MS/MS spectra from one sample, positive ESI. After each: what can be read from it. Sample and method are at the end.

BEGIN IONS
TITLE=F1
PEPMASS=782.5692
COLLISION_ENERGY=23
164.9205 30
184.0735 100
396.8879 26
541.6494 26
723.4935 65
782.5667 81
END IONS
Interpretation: Tentative composition C42H82NNaO8P+. Class: Glycerophospholipids. This ion alone may not settle the call. Retention 22.5 min.
Peak formulas, by exact mass: 723.4935 = C39H73NaO8P+ (C3H9N lost) | 782.5667 = C42H82NNaO8P+ (precursor)

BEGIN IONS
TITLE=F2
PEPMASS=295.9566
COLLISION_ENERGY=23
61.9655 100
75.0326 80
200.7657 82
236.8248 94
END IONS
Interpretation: Reads as inorganic or metal-containing ion. Retention 23.7 min.

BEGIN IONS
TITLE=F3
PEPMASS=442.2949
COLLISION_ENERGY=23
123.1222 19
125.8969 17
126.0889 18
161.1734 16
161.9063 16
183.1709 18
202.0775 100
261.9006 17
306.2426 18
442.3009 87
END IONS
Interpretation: Formula candidates: C27H40NO4+ 0.18. The spectrum may be mixed. Retention 17.6 min.

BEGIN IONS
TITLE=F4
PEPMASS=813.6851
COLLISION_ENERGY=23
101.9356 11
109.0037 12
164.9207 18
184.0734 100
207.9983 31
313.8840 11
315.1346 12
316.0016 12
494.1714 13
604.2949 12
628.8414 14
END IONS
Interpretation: C47H94N2O6P+; most likely C47H93N2O6P as [M+H]+. No structure assigned. The spectrum may be mixed. Retention 22.5 min.
Peak formulas, by exact mass: 109.0037 = C4HN2O2+ | 184.0734 = C5H15NO4P+

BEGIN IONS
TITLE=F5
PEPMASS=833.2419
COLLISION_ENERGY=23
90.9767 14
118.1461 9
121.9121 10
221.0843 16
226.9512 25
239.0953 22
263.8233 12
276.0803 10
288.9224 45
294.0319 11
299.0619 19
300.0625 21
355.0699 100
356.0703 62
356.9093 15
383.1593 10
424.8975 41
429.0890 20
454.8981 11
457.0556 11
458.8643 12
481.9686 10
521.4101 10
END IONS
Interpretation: Reads as siloxane background ion. Retention 22.0 min.

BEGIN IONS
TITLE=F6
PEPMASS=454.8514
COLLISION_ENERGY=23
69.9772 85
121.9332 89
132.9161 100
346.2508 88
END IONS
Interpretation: Reads as inorganic or metal-containing ion. Retention 24.4 min.

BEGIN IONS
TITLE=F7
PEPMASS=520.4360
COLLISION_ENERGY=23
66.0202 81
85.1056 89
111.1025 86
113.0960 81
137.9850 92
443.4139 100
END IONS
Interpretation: Tentative composition C32H58NO4+. Much of the strong signal is not assigned to this ion. The spectrum may be mixed. Retention 18.8 min.

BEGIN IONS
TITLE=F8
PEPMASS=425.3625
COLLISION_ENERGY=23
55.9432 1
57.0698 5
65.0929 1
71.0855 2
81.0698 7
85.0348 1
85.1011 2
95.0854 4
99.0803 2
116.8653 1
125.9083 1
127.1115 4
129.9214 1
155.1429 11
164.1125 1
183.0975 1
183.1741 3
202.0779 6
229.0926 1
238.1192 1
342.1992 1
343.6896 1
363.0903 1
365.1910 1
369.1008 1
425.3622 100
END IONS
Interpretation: Tentative composition C26H49O4+. Possibly formed in the source. Retention 13.5 min.
Peak formulas, by exact mass: 57.0698 = C4H9+ | 71.0855 = C5H11+ | 81.0698 = C6H9+ | 85.1011 = C6H13+ | 95.0854 = C7H11+ | 99.0803 = C6H11O+ | 127.1115 = C8H15O+ | 155.1429 = C10H19O+ | 183.1741 = C12H23O+ | 425.3622 = C26H49O4+ (precursor)

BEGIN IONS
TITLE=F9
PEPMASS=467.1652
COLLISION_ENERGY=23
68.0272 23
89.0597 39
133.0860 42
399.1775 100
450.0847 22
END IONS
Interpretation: Formula candidates: C17H33NaO11P+ 0.27. Retention 21.1 min.

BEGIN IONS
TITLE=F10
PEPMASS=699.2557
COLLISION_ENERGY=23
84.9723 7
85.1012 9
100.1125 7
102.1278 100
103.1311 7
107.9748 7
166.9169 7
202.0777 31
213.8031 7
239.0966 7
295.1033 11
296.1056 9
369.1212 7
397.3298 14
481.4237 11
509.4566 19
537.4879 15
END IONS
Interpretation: Unassigned. The spectrum may be mixed. Retention 17.3 min.

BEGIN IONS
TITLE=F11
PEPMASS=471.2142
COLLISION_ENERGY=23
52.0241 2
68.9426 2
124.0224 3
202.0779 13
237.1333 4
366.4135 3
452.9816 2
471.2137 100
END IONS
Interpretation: Formula candidates: C23H36O8P+ 0.32. Retention 14.6 min.

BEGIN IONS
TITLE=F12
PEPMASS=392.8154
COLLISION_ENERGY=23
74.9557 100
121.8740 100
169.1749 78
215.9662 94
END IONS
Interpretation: Reads as inorganic or metal-containing ion. Retention 23.4 min.

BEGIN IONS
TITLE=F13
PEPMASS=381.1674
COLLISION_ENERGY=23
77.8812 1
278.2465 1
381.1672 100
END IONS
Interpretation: Tentative composition C21H26NaO5+. This ion alone may not settle the call. Retention 21.8 min.

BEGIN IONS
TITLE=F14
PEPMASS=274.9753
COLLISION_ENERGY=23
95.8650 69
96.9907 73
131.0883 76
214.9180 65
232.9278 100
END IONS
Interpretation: Reads as inorganic or metal-containing ion. Retention 24.1 min.

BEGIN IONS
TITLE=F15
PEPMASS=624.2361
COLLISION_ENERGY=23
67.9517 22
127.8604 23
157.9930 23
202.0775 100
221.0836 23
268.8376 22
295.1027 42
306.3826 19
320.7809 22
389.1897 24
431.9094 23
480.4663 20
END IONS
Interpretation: Formula candidates: C33H39NO9P+ 0.19. Retention 17.5 min.

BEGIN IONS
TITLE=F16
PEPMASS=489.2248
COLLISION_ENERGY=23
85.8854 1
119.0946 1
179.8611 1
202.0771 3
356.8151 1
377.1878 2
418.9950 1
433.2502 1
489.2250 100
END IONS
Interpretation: No confident match or formula. Retention 15.8 min.

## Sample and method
Organism: Homo sapiens
Mass spectrometer: Thermo Orbitrap Exploris 240
Study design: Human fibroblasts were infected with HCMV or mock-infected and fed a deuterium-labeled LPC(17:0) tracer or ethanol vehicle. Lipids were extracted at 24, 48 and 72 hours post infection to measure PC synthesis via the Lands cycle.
Time: 48 hours post infection
Material: cultured fibroblast cells
Strain: HFF-hTERT fibroblasts
Treatment: HCMV infection (TB40/E-GFP)
Dataset: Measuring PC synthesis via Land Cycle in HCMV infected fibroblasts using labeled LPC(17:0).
